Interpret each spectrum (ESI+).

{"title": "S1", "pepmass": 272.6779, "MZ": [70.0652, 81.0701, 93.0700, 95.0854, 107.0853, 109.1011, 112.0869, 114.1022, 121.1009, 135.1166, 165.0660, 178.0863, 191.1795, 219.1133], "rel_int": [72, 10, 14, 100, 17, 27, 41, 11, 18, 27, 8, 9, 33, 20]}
Small ions: 70.0652 C4H8N+. Commonly read as 70.0652 (proline immonium), though other structures fit. tR 7.7 min.

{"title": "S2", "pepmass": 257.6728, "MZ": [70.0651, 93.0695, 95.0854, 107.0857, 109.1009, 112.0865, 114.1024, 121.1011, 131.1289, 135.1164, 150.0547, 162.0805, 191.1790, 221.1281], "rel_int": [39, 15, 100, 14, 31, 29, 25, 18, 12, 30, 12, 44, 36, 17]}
Unknown. tR 7.8 min.

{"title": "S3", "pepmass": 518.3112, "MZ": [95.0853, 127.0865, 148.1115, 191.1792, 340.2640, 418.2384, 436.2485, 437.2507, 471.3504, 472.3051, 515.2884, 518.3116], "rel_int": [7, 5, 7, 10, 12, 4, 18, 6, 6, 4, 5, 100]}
Neutral losses: CH2O2 to 472.3051. Formula candidates: C29H44NO7+ (84% of fragment height). If right, neutral C29H43NO7, [M+H]+. Under C29H44NO7+: fragment formulas: 472.3051 C28H42NO5+, 436.2485 C27H34NO4+, 418.2384 C27H32NO3+, 340.2640 C23H34NO+, 148.1115 C10H14N+, 95.0853 C7H11+. tR 7.9 min.

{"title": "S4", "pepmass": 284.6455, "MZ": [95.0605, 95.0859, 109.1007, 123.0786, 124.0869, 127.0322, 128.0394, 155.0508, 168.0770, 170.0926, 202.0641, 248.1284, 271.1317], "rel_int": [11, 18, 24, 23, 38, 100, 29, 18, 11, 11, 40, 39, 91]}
Unknown. tR 7.9 min.

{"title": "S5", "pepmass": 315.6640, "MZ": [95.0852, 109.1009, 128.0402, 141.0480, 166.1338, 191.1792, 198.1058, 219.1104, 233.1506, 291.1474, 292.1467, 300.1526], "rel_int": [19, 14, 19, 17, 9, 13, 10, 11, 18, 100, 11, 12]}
Small ions: 109.1009 C8H13+, 95.0852 C7H11+. tR 7.9 min.

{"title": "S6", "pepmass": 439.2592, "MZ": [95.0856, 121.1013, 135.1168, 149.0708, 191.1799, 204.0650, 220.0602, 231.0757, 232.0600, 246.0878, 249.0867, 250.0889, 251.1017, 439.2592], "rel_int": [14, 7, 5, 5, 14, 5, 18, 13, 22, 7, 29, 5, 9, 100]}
Formula candidates: C26H35N2O4+ (95% of fragment height). If right, neutral C26H34N2O4, [M+H]+. Under C26H35N2O4+: main product ions: 251.1017 C12H15N2O4+, 249.0867 C12H13N2O4+, 232.0600 C12H10NO4+, 231.0757 C12H11N2O3+, 220.0602 C11H10NO4+, 204.0650 C11H10NO3+, 149.0708 C8H9N2O+, 95.0856 C7H11+. tR 8.0 min.

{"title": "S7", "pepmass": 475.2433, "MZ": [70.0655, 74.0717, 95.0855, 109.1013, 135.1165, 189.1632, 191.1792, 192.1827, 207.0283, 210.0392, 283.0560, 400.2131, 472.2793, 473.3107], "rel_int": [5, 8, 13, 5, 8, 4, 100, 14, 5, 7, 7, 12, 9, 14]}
C25H35N2O7+; most likely C25H34N2O7 as [M+H]+. No structure assigned. tR 8.0 min.
Fragment ions: 70.0655 C4H8N+; 95.0855 C7H11+; 109.1013 C8H13+; 189.1632 C14H21+; 207.0283 C10H7O5+; 210.0392 C9H8NO5+; 283.0560 C11H11N2O7+; 400.2131 C23H30NO5+ (loss of C2H5NO2)

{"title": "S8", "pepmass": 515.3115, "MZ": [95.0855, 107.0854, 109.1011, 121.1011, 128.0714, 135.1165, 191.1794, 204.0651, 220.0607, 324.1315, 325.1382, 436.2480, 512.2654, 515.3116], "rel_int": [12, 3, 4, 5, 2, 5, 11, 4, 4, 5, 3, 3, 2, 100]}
Small ions: 128.0714 C6H10NO2+, 109.1011 C8H13+, 107.0854 C8H11+, 95.0855 C7H11+. Formula candidates: C29H43N2O6+ (92% of fragment height). tR 8.1 min.

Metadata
Organism or sample type: Dactylospongia (sponge)
Extract: dichloromethane-methanol (1:1)
Setting: Solomon Islands
Method: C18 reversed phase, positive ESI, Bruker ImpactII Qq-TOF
Material: frozen sponge tissue
Study: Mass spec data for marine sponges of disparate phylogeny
Keywords: Marine sponge, Natural products
